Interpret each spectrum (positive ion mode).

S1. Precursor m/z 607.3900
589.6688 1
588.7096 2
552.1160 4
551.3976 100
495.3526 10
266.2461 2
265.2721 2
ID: C38H56O4P+; most likely C38H55O4P as [M+H]+. No structure assigned. A better scan would help confirm this. Confidence 0.75. Elutes at 60.7 min.
Possible structures for C38H55O4P [M+H]+ (probability): CC(C)(C)c1ccc(OP(=O)(Oc2ccc(C(C)(C)C)cc2C(C)(C)C)Oc2ccc(C(C)(C)C)cc2C(C)(C)C)cc1 (in silico), p=0.11; (2-tert-butylphenyl) bis(2,4-ditert-butylphenyl) phosphate, CC(C)(C)c1ccc(OP(=O)(Oc2ccccc2C(C)(C)C)Oc2ccc(C(C)(C)C)cc2C(C)(C)C)c(C(C)(C)C)c1, p=0.05; not listed, p=0.84

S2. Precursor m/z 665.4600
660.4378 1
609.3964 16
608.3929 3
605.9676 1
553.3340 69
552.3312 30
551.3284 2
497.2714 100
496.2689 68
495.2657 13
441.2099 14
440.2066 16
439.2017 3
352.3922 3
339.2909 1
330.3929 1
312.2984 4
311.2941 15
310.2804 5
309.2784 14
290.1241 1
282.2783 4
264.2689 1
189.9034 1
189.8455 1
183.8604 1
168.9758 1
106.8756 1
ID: Best ion formula, uncertain: C42H64O4P+. What was isolated is the M+2 isotope of that ion. Elutes at 60.7 min.

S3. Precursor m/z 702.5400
684.6170 16
561.7283 1
392.3528 4 C25H46NO2+
390.3188 8
365.2599 3
364.2985 100
339.3342 25
313.3105 1
ID: C39H77NO7P+; most likely C39H76NO7P as [M+H]+. No structure assigned. Likely class: Glycerophospholipids. A better scan would help confirm this. Confidence 0.92. Elutes at 60.3 min.

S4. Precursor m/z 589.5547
589.5589 17 C39H73O3+ (precursor)
551.3149 3
533.4426 4
489.5994 3
397.1227 2
307.2993 32 C21H39O+
293.2861 3
279.2676 47 C19H35O+
275.2734 3
253.2700 3
252.2694 4
235.0428 3
177.1635 6 C13H21+
163.1477 7 C12H19+
153.1286 2
151.1479 3
149.1323 20 C11H17+
139.1117 3
137.1328 8 C10H17+
135.1167 40 C10H15+
133.1019 3
125.0957 4 C8H13O+
123.1168 24 C9H15+
121.1011 60 C9H13+
119.0859 5 C9H11+
111.1168 15 C8H15+
111.0805 6 C7H11O+
109.1012 62 C8H13+
107.0855 40 C8H11+
105.0703 3
99.0790 3
97.1013 47 C7H13+
97.0648 38 C6H9O+
95.0856 100 C7H11+
93.0699 45 C7H9+
91.0543 10 C7H7+
ID: C39H73O3+; most likely C39H72O3 as [M+H]+. No structure assigned. Confidence 0.89. Elutes at 61.1 min.

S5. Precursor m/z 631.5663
631.5653 100 C41H75O4+ (precursor)
613.6101 3
293.2839 7 C20H37O+
291.2682 9 C20H35O+
283.2824 7
282.2792 12
275.2733 3 C20H35+
273.2578 3 C20H33+
267.2681 5 C18H35O+
265.2715 35
264.2686 50
253.2713 4
252.2681 6
247.2420 4 C18H31+
177.1637 3 C13H21+
175.1478 3 C13H19+
165.1637 4 C12H21+
163.1480 5 C12H19+
161.1325 3 C12H17+
151.1482 6 C11H19+
149.1324 9 C11H17+
147.1167 3 C11H15+
139.1120 3 C9H15O+
137.1325 8 C10H17+
135.1168 18 C10H15+
133.1012 3 C10H13+
125.1326 2
123.1169 18 C9H15+
121.1012 23 C9H13+
119.0857 2
111.1169 11 C8H15+
109.1012 37 C8H13+
107.0856 9 C8H11+
97.1013 25 C7H13+
95.0856 58 C7H11+
93.0700 8 C7H9+
ID: Best ion formula, uncertain: C41H75O4+. A better scan would help confirm this. Confidence 0.71. Elutes at 60.1 min.

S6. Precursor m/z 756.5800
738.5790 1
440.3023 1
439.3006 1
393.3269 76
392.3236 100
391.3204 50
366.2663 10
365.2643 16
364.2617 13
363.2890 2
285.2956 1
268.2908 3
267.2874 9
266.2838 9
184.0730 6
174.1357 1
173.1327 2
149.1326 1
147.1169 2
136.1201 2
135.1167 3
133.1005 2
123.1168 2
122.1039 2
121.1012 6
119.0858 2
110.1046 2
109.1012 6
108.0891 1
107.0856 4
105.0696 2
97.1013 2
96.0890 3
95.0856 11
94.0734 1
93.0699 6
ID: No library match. No formula scored well. Fragments with one fitting formula: 121.1012 C9H13+, 109.1012 C8H13+, 95.0856 C7H11+, 93.0699 C7H9+. Elutes at 60.2 min.

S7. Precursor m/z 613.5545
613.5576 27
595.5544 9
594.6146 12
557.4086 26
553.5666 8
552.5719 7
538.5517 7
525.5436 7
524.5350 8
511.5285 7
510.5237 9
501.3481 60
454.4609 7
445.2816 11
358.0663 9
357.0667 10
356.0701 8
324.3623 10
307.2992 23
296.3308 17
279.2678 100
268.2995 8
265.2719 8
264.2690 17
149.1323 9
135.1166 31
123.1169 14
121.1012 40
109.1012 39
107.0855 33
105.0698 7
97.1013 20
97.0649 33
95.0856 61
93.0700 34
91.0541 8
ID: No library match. No formula scored well. Fragments with one fitting formula: 149.1323 C11H17+, 135.1166 C10H15+, 123.1169 C9H15+, 121.1012 C9H13+, 109.1012 C8H13+, 107.0855 C8H11+, 105.0698 C8H9+, 97.1013 C7H13+, 95.0856 C7H11+, 93.0700 C7H9+, 91.0541 C7H7+. Elutes at 60.4 min.

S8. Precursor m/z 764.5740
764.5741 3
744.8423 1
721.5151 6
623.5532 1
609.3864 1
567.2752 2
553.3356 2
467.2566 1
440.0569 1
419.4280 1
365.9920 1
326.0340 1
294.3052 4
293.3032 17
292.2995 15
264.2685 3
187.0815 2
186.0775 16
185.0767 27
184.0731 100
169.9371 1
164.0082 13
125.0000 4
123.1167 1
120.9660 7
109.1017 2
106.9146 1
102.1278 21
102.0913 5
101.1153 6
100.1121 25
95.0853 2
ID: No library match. No formula scored well. Fragments with one fitting formula: 102.1278 C6H16N+, 100.1121 C6H14N+. Elutes at 60.7 min.

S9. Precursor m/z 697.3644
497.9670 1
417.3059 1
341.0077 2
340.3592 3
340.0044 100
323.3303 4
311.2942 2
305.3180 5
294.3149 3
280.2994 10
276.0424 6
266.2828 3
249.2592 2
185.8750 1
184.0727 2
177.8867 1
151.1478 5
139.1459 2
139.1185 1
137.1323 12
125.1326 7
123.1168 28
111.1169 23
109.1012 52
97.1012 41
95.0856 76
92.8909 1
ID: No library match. No formula scored well. Fragments with one fitting formula: 151.1478 C11H19+, 137.1323 C10H17+, 125.1326 C9H17+, 123.1168 C9H15+, 111.1169 C8H15+, 109.1012 C8H13+, 97.1012 C7H13+, 95.0856 C7H11+. Elutes at 60.2 min.

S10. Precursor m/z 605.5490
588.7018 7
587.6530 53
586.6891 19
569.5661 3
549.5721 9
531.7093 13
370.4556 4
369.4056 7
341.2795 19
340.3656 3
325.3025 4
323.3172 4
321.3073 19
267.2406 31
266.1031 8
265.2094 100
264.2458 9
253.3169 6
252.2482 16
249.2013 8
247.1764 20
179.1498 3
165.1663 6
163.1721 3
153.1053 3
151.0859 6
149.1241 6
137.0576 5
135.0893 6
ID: The ion is C39H73O4+. A better scan would help confirm this. Elutes at 60.5 min.

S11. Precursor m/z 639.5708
639.5726 23 C43H75O3+ (precursor)
621.5722 6
583.4251 6
527.3658 7
382.3695 7
315.2687 6 C22H35O+
312.2973 74
311.2942 83 C20H39O2+
296.3307 8
284.2666 61
283.2628 100 C18H35O2+
282.2798 6
264.2671 7
175.1476 6 C13H19+
161.1323 10 C12H17+
149.1325 8 C11H17+
147.1165 14 C11H15+
145.1011 12 C11H13+
137.1324 7 C10H17+
135.1167 32 C10H15+
133.1010 27 C10H13+
131.0855 9 C10H11+
123.1167 12 C9H15+
123.0799 7 C8H11O+
121.1010 47 C9H13+
119.0855 31 C9H11+
109.1011 51 C8H13+
109.0646 8 C7H9O+
107.0855 43 C8H11+
105.0698 29 C8H9+
97.1012 18 C7H13+
97.0647 20 C6H9O+
95.0856 91 C7H11+
95.0492 12 C6H7O+
93.0699 62 C7H9+
91.0543 32 C7H7+
ID: Best ion formula, uncertain: C43H75O3+. Elutes at 60.5 min.

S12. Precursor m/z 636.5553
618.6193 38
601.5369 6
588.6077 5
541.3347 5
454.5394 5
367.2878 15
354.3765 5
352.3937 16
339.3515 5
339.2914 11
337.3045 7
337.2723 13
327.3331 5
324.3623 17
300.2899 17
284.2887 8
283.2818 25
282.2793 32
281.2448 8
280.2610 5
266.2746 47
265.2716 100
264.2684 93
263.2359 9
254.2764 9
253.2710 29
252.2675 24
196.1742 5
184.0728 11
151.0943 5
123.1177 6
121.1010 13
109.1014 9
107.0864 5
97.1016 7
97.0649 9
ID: Best ion formula, uncertain: C37H75NNaO5+. Another ion of the same compound would help confirm this. Elutes at 60.6 min.

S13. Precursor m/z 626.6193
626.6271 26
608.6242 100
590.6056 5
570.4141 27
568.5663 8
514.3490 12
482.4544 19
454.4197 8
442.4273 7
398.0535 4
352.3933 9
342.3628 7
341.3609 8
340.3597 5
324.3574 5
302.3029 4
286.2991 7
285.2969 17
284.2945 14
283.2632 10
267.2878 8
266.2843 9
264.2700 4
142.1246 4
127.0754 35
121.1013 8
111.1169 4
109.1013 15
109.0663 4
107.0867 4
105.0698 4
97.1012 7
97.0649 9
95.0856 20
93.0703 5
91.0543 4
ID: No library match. No formula scored well. Fragments with one fitting formula: 121.1013 C9H13+, 109.1013 C8H13+, 97.1012 C7H13+, 95.0856 C7H11+. Elutes at 60.8 min.

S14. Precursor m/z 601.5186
601.5167 23 C39H69O4+ (precursor)
545.4914 8 C36H65O3+ (loss of C3H4O)
527.4821 8 C36H63O2+ (loss of C3H6O2)
470.5205 10
469.5161 4
265.2702 8
264.2685 11
263.2370 8 C18H31O+
247.2418 4 C18H31+
245.2263 6 C18H29+
177.1638 5 C13H21+
175.1479 9 C13H19+
165.1638 5 C12H21+
163.1481 10 C12H19+
161.1324 11 C12H17+
151.1479 9 C11H19+
149.1325 17 C11H17+
147.1168 12 C11H15+
139.1117 5 C9H15O+
137.1324 14 C10H17+
135.1168 30 C10H15+
133.1012 14 C10H13+
123.1169 24 C9H15+
121.1012 38 C9H13+
119.0856 11 C9H11+
111.1168 10 C8H15+
111.0804 5 C7H11O+
109.1013 59 C8H13+
107.0856 24 C8H11+
105.0700 9 C8H9+
99.0806 4 C6H11O+
97.1013 30 C7H13+
97.0649 4 C6H9O+
95.0857 100 C7H11+
93.0700 24 C7H9+
91.0543 10 C7H7+
ID: C39H69O4+; most likely C39H70O5 as [M+H-H2O]+. No structure assigned. Confidence 0.84. Elutes at 60.8 min.

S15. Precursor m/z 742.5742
404.2922 10
390.2767 15
379.3217 2
365.3047 11 C23H41O3+
353.3047 100 C22H41O3+
339.2894 69 C21H39O3+
325.2735 2
310.3109 3
306.3152 18 C21H40N+
292.2998 26 C20H38N+
280.2998 5 C19H38N+
279.2680 5 C19H35O+
265.2528 3
261.2570 4 C19H33+
247.2409 3
184.0731 25 C5H15NO4P+
177.1634 3
167.1433 2
163.1480 6 C12H19+
153.1271 4 C10H17O+
151.1482 2
149.1323 12 C11H17+
139.1117 5 C9H15O+
137.1324 4
135.1167 23 C10H15+
125.0961 4 C8H13O+
123.1168 11 C9H15+
121.1011 26 C9H13+
111.1169 9 C8H15+
111.0806 5 C7H11O+
109.1012 25 C8H13+
107.0856 10 C8H11+
97.1012 23 C7H13+
97.0648 6 C6H9O+
95.0856 35 C7H11+
93.0699 10 C7H9+
ID: Best ion formula, uncertain: C42H81NO7P+. Elutes at 60.2 min.

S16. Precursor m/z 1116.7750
1075.5043 2
1020.5720 2
982.4719 2
630.6172 7 C42H80NO2+
614.6207 6 C42H80NO+
612.6047 6
583.6356 2
572.4621 2
551.3087 2
502.5462 2
458.2529 2
292.3006 2
291.1127 2
282.2787 11 C18H36NO+
264.2682 100 C18H34N+
253.8923 2
252.2682 11 C17H34N+
201.9326 2
184.0716 2
173.1742 2
158.9363 1
128.9083 2
94.8745 1
ID: [M+H-H2O]+ of C60H111NO18; a weak lead is iGb3Cer d18:1/24:1, CCCCCCCCC=CCCCCCCCCCCCCCC(=O)NC(COC1OC(CO)C(OC2OC(CO)C(O)C(OC3OC(CO)C(O)C(O)C3O)C2O)C(O)C1O)C(O)C=CCCCCCCCCCCCCC or something close to it. Likely class: Sphingolipids. Confidence 0.51. Elutes at 60.0 min.

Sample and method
Source: Homo sapiens
MS platform: LTQ Orbitrap Velos
Preparation in this study: MPLEx chloroform/methanol extraction; lipid (organic) phase analysed by LC-MS/MS on LTQ Orbitrap Velos, positive mode, HSS T3 column.
Study design: Primary human airway epithelial cells were infected with icMERS-CoV or mock-infected and collected over a time course (0 to 48 h) for lipidomics. The design allows comparison of infected versus mock cells at matched time points.
Sample: treatment: mock infection; method: lipidomics, positive mode, LTQ Orbitrap Velos, HSS T3 column; material: primary human airway epithelial cells; extract: MPLEx chloroform/methanol, organic phase; time: 36 h
Title: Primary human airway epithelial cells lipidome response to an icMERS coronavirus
